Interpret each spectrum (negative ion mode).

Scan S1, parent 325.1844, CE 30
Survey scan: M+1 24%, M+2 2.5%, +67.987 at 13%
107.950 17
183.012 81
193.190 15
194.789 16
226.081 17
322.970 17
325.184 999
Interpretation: Tentative composition C18H29O3S-. Observed at 489 s.

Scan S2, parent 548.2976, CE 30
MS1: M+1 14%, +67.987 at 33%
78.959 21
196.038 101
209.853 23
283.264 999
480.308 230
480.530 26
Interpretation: Formula candidates: C26H47NO9P-, score 0.35; C28H42N3O8-, score 0.32. Observed at 491 s.

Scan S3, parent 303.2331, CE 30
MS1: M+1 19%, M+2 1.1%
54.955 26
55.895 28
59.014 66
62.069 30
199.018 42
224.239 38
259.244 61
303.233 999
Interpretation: Likely formula C20H32O2 ([M-H]-, ion C20H31O2-). Observed at 497 s.

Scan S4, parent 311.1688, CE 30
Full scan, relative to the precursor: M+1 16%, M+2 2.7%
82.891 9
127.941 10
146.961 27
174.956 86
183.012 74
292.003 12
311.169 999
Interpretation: Tentative composition C17H27O3S-. A better scan would help confirm this. Observed at 499 s.

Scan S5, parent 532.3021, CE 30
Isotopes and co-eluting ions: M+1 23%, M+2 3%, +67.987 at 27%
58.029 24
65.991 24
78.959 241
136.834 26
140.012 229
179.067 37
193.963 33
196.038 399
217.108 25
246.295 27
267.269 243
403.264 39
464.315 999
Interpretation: Tentatively the lipid LPE O-18:1 (C23H48NO6P, [M-H+HCOONa]-). Another ion of the same compound would help confirm this. Estimated probability 0.58. Observed at 504 s.
Assigned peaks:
78.959 = O3P-
267.269 = C18H35O-
464.315 = C23H47NO6P- (loss of CHNaO2)

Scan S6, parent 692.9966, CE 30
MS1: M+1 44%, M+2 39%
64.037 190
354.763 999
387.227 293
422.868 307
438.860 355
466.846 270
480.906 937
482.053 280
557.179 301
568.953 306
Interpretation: Reads as inorganic or metal-containing ion. Estimated probability 0.80. Observed at 504 s.

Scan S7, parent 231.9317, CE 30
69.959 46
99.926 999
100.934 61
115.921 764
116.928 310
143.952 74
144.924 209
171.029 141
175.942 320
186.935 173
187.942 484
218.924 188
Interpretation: Reads as inorganic or metal-containing ion. Estimated probability 0.80. Observed at 505 s.

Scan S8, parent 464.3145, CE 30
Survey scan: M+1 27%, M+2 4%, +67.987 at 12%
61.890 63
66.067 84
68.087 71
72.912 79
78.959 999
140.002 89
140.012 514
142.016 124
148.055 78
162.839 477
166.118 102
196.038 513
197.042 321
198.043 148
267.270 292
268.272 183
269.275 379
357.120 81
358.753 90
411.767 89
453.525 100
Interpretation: Composition C23H47NO6P-; not identified further. Likely class: Glycerophospholipids. A better scan would help confirm this. Estimated probability 0.98. Observed at 506 s.
Assigned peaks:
78.959 = O3P-
140.012 = C2H7NO4P-
196.038 = C5H11NO5P-
267.270 = C18H35O-

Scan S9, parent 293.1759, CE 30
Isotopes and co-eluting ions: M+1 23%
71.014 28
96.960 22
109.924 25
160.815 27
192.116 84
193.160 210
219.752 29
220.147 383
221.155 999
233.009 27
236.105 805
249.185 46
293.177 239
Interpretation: [M-H]- of C17H26O4; probably CC(C)(C)C1=CC(O)(CCC(=O)O)C=C(C(C)(C)C)C1=O or a near isomer. Likely class: Prenol lipids. Estimated probability 0.82. Observed at 509 s.
Assigned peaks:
193.160 = C13H21O-
220.147 = C14H20O2-•
221.155 = C14H21O2- (loss of C3H4O2)
236.105 = C13H16O4-•
293.177 = C17H25O4- (precursor)
Ranked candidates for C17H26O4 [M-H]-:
0.44 CC(C)(C)C1=CC(O)(CCC(=O)O)C=C(C(C)(C)C)C1=O
0.56 other

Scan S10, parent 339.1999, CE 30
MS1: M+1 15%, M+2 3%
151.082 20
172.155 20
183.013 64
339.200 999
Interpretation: Tentative composition C19H31O3S-. Estimated probability 0.53. Observed at 510 s.
Assigned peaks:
183.013 = C8H7O3S-
339.200 = C19H31O3S- (precursor)

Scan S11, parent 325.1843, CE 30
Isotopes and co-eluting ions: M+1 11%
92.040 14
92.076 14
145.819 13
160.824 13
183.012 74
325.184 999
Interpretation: Tentative composition C18H29O3S-. Estimated probability 0.55. Observed at 511 s.
Assigned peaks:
183.012 = C8H7O3S-
325.184 = C18H29O3S- (precursor)
Ranked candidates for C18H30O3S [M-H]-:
0.30 Dodecylbenzenesulfonic acid, CCCCCCCCCCCCc1ccc(S(=O)(=O)O)cc1
0.04 4-dodecan-3-ylbenzenesulfonic acid, CCCCCCCCCC(CC)c1ccc(S(=O)(=O)O)cc1
0.03 2-dodecylbenzenesulfonic acid, CCCCCCCCCCCCc1ccccc1S(=O)(=O)O
0.63 other

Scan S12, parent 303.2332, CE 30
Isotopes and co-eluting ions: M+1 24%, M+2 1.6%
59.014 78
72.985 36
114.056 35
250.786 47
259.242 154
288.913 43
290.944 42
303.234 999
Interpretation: Likely formula C20H32O2 ([M-H]-, ion C20H31O2-). Likely class: Fatty Acyls. Estimated probability 0.92. Observed at 518 s.
Assigned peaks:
59.014 = C2H3O2-
259.242 = C19H31- (loss of CO2)
303.234 = C20H31O2- (precursor)

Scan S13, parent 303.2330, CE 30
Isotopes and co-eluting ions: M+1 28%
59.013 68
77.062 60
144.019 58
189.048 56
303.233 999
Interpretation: Likely formula C20H32O2 ([M-H]-, ion C20H31O2-). Observed at 529 s.

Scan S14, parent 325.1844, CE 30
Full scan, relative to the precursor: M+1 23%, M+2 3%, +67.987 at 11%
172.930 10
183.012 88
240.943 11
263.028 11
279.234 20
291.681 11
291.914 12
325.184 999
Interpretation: Likely formula C18H30O3S ([M-H]-, ion C18H29O3S-). Likely class: Benzene and substituted derivatives. Estimated probability 0.82. Observed at 531 s.
Assigned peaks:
183.012 = C8H7O3S-
325.184 = C18H29O3S- (precursor)
Ranked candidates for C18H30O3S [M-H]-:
0.48 Dodecylbenzenesulfonic acid, CCCCCCCCCCCCc1ccc(S(=O)(=O)O)cc1
0.09 2-dodecylbenzenesulfonic acid, CCCCCCCCCCCCc1ccccc1S(=O)(=O)O
0.05 4-dodecan-3-ylbenzenesulfonic acid, CCCCCCCCCC(CC)c1ccc(S(=O)(=O)O)cc1
0.38 other

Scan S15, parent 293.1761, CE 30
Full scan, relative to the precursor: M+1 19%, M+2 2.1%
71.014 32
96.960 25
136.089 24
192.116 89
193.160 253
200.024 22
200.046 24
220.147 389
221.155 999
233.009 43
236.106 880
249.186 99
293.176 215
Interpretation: [M-H]- of C17H26O4; probably CC(C)(C)C1=CC(O)(CCC(=O)O)C=C(C(C)(C)C)C1=O or a near isomer. Estimated probability 0.83. Observed at 531 s.
Assigned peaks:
193.160 = C13H21O-
220.147 = C14H20O2-•
221.155 = C14H21O2- (loss of C3H4O2)
236.106 = C13H16O4-•
249.186 = C16H25O2- (loss of CO2)
293.176 = C17H25O4- (precursor)
Ranked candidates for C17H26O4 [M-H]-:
0.44 CC(C)(C)C1=CC(O)(CCC(=O)O)C=C(C(C)(C)C)C1=O
0.56 other

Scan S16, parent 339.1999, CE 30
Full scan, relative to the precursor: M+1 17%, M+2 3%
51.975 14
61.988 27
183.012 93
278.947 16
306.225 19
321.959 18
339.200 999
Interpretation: Formula candidates: C19H31O3S-, score 0.27. Observed at 532 s.

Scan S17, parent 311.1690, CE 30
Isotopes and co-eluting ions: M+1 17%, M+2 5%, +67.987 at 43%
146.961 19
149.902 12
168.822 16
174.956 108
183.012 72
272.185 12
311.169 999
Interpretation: Tentative composition C17H27O3S-. A better scan would help confirm this. Observed at 540 s.

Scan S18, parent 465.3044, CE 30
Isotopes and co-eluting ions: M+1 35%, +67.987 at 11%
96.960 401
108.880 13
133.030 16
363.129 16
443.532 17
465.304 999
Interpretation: Tentatively cholesterol sulfate, CC(C)CCCC(C)C1CCC2C3CC=C4CC(OS(=O)(=O)O)CCC4(C)C3CCC12C or a related isomer (C27H46O4S, [M-H]-). Likely class: Steroids and steroid derivatives. Estimated probability 0.61. Observed at 548 s.
Assigned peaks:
96.960 = HO4S-
465.304 = C27H45O4S- (precursor)
Ranked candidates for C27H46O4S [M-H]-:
0.38 cholesterol sulfate, CC(C)CCCC(C)C1CCC2C3CC=C4CC(OS(=O)(=O)O)CCC4(C)C3CCC12C
0.09 CC(CCC(C)(C)C)C1CCC2C3CC=C4CC(OS(=O)(=O)O)CCC4(C)C3CCC12C
0.07 CC(C)CCCC(C)C1CC2C3CC=C4CC(OS(=O)(=O)O)CCC4(C)C3CCC2(C)C1
0.05 5a-cholest-7-en-3b-ol sulfate, CC(C)CCCC(C)C1CCC2C3=CCC4CC(OS(=O)(=O)O)CCC4(C)C3CCC21C
0.41 other

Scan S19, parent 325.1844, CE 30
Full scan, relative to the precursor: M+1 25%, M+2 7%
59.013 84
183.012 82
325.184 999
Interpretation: Likely formula C18H30O3S ([M-H]-, ion C18H29O3S-). Likely class: Benzene and substituted derivatives. A better scan would help confirm this. Estimated probability 0.71. Observed at 548 s.
Assigned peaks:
59.013 = C2H3O2-
183.012 = C8H7O3S-
325.184 = C18H29O3S- (precursor)
Ranked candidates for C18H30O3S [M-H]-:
0.26 2-dodecylbenzenesulfonic acid, CCCCCCCCCCCCc1ccccc1S(=O)(=O)O
0.07 4-dodecan-3-ylbenzenesulfonic acid, CCCCCCCCCC(CC)c1ccc(S(=O)(=O)O)cc1
0.03 Dodecylbenzenesulfonic acid, CCCCCCCCCCCCc1ccc(S(=O)(=O)O)cc1
0.64 other

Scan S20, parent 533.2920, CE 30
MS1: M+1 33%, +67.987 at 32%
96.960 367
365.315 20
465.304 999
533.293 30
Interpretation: Tentatively cholesterol sulfate, CC(C)CCCC(C)C1CCC2C3CC=C4CC(OS(=O)(=O)O)CCC4(C)C3CCC12C or a related isomer (C27H46O4S, [M-H+HCOONa]-). Likely class: Steroids and steroid derivatives. Another ion of the same compound would help confirm this. Estimated probability 0.57. Observed at 551 s.
Assigned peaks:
96.960 = HO4S-
465.304 = C27H45O4S- (loss of CHNaO2)
533.293 = C28H46NaO6S- (precursor)

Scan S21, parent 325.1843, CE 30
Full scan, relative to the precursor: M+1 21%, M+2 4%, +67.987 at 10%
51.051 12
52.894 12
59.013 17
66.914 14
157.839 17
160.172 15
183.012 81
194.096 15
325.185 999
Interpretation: Likely formula C18H30O3S ([M-H]-, ion C18H29O3S-). Likely class: Benzene and substituted derivatives. Estimated probability 0.82. Observed at 559 s.
Assigned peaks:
59.013 = C2H3O2-
183.012 = C8H7O3S-
325.185 = C18H29O3S- (precursor)
Ranked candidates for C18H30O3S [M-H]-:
0.29 2-dodecylbenzenesulfonic acid, CCCCCCCCCCCCc1ccccc1S(=O)(=O)O
0.08 4-dodecan-3-ylbenzenesulfonic acid, CCCCCCCCCC(CC)c1ccc(S(=O)(=O)O)cc1
0.04 Dodecylbenzenesulfonic acid, CCCCCCCCCCCCc1ccc(S(=O)(=O)O)cc1
0.59 other

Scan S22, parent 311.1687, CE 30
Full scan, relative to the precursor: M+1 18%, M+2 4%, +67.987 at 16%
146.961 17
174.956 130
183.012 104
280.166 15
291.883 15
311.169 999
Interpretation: Tentative composition C17H27O3S-. Observed at 561 s.

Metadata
Acquired on: Thermo Q Exactive Orbitrap
Run details: run type: pooled QC; method: negative mode; chromatography: Reversed phase; Imtakt Cadenza CD-C18 (150 x 2.1mm, 3um); sample source: Heart; genotype: CHCHD10 S55L Het; material: Heart
Project: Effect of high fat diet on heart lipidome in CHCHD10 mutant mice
